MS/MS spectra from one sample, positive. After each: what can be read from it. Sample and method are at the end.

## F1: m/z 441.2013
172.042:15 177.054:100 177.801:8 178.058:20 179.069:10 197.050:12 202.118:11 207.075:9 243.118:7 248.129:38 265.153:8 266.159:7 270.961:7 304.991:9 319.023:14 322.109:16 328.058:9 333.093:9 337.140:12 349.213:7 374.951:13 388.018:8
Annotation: [M+H]+ of C24H28N2O6; a weak lead is Diferuloyl putrescine, COc1cc(C=CC(=O)NCCCCNC(=O)C=Cc2ccc(O)c(OC)c2)ccc1O or something close to it. Elutes at 236 s.
Chance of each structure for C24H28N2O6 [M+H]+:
- Diferuloyl putrescine, COc1cc(C=CC(=O)NCCCCNC(=O)C=Cc2ccc(O)c(OC)c2)ccc1O 0.20
- not listed 0.80

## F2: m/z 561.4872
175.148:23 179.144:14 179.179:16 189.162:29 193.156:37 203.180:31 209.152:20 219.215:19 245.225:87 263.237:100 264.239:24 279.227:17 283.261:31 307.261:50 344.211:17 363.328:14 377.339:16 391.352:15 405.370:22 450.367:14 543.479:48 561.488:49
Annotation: Neutral losses: H2O to 543.479. Ion formula probably C36H65O4+. A better scan would help confirm this. Elutes at 489 s.

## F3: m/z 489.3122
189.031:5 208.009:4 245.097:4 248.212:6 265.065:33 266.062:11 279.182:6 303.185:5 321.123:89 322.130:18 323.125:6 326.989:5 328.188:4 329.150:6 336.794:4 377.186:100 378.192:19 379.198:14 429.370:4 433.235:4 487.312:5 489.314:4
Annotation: Ion formula probably C29H46O4P+. A better scan would help confirm this. Elutes at 567 s.

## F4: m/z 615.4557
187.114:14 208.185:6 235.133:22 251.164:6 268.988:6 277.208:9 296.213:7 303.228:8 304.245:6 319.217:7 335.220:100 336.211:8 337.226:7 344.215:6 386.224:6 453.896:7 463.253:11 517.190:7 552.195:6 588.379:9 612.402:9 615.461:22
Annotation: Ion formula probably C36H64NaO6+. A better scan would help confirm this. Elutes at 564 s.

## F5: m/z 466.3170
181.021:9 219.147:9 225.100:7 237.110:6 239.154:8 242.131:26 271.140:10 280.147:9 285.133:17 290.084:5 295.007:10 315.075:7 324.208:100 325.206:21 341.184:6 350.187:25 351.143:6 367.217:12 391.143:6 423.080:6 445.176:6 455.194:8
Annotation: Ion formula probably C27H40N5O2+. Elutes at 379 s.
Chance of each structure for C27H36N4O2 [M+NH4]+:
- O=C(Nc1ccc(Cc2ccc(NC(=O)NC3CCCCC3)cc2)cc1)NC1CCCCC1 0.18
- not listed 0.82

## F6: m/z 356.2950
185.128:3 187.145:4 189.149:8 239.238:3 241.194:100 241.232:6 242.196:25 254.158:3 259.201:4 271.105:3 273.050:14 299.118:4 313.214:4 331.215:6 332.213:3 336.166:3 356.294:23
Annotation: Ion formula probably C24H38NO+. A better scan would help confirm this. Elutes at 509 s.

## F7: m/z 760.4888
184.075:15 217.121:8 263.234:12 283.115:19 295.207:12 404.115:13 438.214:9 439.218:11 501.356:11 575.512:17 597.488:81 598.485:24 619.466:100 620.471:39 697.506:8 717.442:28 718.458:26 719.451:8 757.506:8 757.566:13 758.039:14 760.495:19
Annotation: Ion formula probably C41H72NNaO8P+. Class: Glycerophospholipids. Elutes at 578 s.

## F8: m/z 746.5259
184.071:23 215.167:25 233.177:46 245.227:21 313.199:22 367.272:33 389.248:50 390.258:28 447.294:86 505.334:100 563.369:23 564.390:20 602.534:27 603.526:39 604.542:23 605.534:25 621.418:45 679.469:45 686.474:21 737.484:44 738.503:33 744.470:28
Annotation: Ion formula probably C36H76NO14+. The call may need more than this one scan. Elutes at 570 s.

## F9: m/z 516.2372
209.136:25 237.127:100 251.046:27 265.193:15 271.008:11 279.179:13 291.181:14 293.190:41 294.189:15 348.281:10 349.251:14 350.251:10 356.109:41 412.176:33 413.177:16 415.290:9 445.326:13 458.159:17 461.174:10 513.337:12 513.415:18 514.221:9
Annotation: Tentative formulas, best first: C23H38N3O8S+, score 0.14. Elutes at 572 s.

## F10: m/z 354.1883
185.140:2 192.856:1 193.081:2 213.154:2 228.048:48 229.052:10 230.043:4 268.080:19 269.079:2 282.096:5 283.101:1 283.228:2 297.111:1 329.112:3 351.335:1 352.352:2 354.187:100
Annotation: Ion formula probably C22H28NOS+. Elutes at 543 s.

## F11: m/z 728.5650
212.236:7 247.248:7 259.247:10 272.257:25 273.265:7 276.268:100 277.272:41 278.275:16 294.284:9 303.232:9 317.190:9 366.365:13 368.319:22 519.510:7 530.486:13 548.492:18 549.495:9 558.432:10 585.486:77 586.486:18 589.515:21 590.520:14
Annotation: Ion formula probably C41H78NO9+. Class: Sphingolipids. Elutes at 589 s.

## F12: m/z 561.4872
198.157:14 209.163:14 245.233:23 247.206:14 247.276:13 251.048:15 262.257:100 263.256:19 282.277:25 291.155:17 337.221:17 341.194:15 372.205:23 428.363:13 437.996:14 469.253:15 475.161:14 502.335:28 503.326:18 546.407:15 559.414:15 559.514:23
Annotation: Ion formula probably C36H65O4+. Some main peaks are unassigned, so the spectrum may be mixed. Elutes at 607 s.

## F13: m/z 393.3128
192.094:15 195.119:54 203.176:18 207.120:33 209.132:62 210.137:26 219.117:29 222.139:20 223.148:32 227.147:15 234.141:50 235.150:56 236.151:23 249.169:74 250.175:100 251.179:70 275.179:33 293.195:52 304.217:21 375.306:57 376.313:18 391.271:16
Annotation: Ion formula probably C28H41O+. A better scan would help confirm this. Some main peaks are unassigned, so the spectrum may be mixed. Elutes at 526 s.

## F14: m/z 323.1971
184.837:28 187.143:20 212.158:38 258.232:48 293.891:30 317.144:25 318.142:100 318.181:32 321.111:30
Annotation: Ion formula C20H28NaO2+; adduct and structure open. This ion alone may not settle the call. Some main peaks are unassigned, so the spectrum may be mixed. Elutes at 451 s.

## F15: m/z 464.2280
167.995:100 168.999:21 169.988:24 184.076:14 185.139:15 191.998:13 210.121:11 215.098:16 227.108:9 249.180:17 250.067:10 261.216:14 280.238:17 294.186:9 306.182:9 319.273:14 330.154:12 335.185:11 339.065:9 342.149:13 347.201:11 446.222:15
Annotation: Neutral losses: C5H7NO3 to 335.185. Ion formula probably C24H34NO8+. A better scan would help confirm this. Some main peaks are unassigned, so the spectrum may be mixed. Elutes at 467 s.

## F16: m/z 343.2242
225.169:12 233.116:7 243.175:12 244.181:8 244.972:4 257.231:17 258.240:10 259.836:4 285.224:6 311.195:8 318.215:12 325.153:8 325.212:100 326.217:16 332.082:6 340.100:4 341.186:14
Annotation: Ion formula probably C20H32NaO3+. A better scan would help confirm this. Elutes at 467 s.

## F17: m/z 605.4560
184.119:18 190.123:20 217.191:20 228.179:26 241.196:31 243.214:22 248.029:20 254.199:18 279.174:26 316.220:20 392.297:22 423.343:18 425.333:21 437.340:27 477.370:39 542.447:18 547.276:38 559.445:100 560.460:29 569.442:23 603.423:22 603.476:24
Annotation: Ion formula C40H61O4+; adduct and structure open. Some main peaks are unassigned, so the spectrum may be mixed. Elutes at 562 s.

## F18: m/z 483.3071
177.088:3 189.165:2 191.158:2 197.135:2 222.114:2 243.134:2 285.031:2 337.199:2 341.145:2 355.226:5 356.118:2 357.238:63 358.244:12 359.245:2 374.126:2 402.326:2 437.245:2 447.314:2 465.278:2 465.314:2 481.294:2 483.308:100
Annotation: Ion formula probably C28H44NaO5+. Elutes at 493 s.
Chance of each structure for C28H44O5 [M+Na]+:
- Chaxine D, CC(C)C(C)CCC(C)C1CCC2C(=CC(=O)OC3(C)CCC(O)CC3=O)C(=O)CCC21C 0.22
- not listed 0.78

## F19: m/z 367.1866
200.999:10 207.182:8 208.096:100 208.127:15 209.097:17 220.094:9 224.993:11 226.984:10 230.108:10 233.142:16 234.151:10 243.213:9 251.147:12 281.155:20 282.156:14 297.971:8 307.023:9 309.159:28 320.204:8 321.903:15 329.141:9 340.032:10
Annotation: Ion formula probably C18H27N2O6+. Elutes at 184 s.

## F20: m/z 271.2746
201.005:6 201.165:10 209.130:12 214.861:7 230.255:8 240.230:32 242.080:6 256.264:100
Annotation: Ion formula probably C16H35N2O+. Elutes at 318 s.

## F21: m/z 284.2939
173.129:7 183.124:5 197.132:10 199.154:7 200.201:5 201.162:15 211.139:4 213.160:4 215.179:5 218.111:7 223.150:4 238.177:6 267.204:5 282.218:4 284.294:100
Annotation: Ion formula probably C18H38NO+. A better scan would help confirm this. Elutes at 501 s.

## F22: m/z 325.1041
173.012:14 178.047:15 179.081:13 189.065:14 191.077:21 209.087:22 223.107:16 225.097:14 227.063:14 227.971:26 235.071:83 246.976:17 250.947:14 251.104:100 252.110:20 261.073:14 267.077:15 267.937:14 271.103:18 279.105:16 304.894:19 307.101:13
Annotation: Neutral losses: C2H2O3 to 251.104. Ion formula probably C17H18NaO5+. Some main peaks are unassigned, so the spectrum may be mixed. Elutes at 165 s.

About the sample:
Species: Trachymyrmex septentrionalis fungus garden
MS platform: maXis
Extract: dichloromethane/methanol
Material: fungus garden
Method: C18 reversed phase, ESI, maXis Q-TOF
Study: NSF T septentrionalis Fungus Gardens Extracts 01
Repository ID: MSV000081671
